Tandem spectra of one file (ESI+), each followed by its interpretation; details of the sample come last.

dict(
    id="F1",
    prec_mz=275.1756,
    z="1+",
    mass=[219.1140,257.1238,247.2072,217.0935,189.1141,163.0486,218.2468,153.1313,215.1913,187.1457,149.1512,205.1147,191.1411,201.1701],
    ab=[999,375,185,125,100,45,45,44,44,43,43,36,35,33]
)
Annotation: Best ion formula, uncertain: C16H23N2O2+. (p = 0.59). Retention 7.3 min.
Assigned peaks: 219.1140 C12H15N2O2+ loss of C4H8 | 189.1141 C12H15NO+•

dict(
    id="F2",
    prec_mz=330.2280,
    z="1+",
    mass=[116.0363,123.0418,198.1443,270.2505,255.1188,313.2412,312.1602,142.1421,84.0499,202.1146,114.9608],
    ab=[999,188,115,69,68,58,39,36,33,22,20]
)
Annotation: Ion formula C17H32NO5+; adduct and structure open. A better scan would help confirm this. Much of the strong signal is not assigned to this ion. Retention 7.0 min.

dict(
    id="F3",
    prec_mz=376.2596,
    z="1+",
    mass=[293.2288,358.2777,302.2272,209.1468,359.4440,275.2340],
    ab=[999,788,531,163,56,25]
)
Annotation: Best ion formula, uncertain: C21H34N3O3+. Another ion of the same compound would help confirm this. Retention 7.3 min.

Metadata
Organism: Homo sapiens
Instrument: LTQ Orbitrap Velos
Study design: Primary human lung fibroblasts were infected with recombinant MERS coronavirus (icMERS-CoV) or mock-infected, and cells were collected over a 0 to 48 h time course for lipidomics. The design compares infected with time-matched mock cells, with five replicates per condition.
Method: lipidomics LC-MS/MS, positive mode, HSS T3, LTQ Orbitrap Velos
Material: primary lung fibroblasts
Time: 48 h
Treatment: icMERS-CoV infection
Dataset: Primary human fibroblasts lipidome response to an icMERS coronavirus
